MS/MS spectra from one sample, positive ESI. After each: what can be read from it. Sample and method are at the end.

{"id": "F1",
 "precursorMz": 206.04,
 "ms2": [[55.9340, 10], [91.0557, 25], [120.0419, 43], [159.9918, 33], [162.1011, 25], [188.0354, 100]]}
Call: Likely inorganic or metal-containing ion. This scan alone may not settle the call. Estimated probability 0.78. RT = 532 s

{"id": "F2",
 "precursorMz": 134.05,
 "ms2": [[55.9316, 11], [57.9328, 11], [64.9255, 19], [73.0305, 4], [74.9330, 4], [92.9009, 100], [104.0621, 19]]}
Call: Likely inorganic or metal-containing ion. Estimated probability 0.80. RT = 532 s

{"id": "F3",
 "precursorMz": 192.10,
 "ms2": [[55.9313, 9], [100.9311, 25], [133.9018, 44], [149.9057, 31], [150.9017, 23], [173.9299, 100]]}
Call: Likely inorganic or metal-containing ion. This scan alone may not settle the call. Estimated probability 0.78. RT = 532 s

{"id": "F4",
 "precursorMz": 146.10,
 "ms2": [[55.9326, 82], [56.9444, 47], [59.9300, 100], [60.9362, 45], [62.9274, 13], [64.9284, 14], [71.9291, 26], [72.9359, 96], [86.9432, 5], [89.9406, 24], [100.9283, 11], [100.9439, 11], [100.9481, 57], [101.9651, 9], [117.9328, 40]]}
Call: Likely inorganic or metal-containing ion. Estimated probability 0.80. RT = 532 s

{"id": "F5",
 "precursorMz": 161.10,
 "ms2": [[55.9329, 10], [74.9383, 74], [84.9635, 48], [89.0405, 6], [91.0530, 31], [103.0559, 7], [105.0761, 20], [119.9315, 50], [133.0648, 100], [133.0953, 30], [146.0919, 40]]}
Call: Likely inorganic or metal-containing ion. This scan alone may not settle the call. Estimated probability 0.78. RT = 532 s

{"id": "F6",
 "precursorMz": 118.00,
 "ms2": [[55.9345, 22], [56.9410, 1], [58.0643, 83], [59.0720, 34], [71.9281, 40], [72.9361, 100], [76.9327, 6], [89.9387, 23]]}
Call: Likely inorganic or metal-containing ion. Estimated probability 0.80. RT = 532 s

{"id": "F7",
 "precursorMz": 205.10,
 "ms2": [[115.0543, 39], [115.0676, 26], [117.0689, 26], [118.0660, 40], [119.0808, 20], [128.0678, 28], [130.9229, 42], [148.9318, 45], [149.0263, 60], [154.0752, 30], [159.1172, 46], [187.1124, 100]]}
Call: By mass alone: 115.0543 C9H7+. RT = 533 s

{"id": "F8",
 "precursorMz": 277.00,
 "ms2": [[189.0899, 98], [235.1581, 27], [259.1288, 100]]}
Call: Likely inorganic or metal-containing ion. This scan alone may not settle the call. Estimated probability 0.78. RT = 533 s

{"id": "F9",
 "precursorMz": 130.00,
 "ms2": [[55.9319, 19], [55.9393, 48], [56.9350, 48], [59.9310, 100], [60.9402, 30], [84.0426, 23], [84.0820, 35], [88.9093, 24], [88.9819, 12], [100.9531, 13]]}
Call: Likely inorganic or metal-containing ion. Estimated probability 0.80. RT = 533 s

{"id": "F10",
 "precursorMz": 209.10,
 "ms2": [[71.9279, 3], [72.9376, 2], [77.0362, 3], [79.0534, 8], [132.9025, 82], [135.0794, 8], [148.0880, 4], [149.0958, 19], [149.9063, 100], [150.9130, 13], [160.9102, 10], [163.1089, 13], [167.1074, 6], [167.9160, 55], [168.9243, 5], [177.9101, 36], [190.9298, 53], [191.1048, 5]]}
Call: Likely inorganic or metal-containing ion. Estimated probability 0.80. RT = 533 s

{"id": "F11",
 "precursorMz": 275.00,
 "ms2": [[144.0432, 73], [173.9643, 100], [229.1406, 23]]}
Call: Likely inorganic or metal-containing ion. This scan alone may not settle the call. Estimated probability 0.78. RT = 533 s

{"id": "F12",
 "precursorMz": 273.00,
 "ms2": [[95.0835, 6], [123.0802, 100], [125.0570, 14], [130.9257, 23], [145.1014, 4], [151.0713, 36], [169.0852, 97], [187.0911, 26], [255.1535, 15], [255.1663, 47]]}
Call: Likely inorganic or metal-containing ion. This scan alone may not settle the call. Estimated probability 0.78. RT = 533 s

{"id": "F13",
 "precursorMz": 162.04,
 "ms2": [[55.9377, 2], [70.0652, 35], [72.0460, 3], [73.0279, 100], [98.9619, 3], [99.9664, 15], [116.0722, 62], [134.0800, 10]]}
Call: By mass alone: 73.0279 C3H5O2+. RT = 534 s

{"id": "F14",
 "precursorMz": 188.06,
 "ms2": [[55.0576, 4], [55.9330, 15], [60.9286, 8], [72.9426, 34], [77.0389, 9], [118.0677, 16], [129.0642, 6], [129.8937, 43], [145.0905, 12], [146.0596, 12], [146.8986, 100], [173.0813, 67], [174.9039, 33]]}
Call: Likely inorganic or metal-containing ion. This scan alone may not settle the call. Estimated probability 0.78. The spectrum may be mixed. RT = 534 s

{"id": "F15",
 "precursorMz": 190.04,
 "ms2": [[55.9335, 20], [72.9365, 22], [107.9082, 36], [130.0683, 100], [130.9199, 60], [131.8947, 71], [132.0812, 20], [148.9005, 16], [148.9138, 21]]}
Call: Likely inorganic or metal-containing ion. This scan alone may not settle the call. Estimated probability 0.78. RT = 534 s

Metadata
Source: Mus musculus
MS platform: ABI Sciex 5600 TripleTOF
This injection: material: serum; genotype: Ahr heterozygous (Ahr+/-); treatment: none (chow diet); chromatography: Reversed phase; ACQUITY UPLC BEH C18 (100 x 2.1mm,1.7um)
Dataset: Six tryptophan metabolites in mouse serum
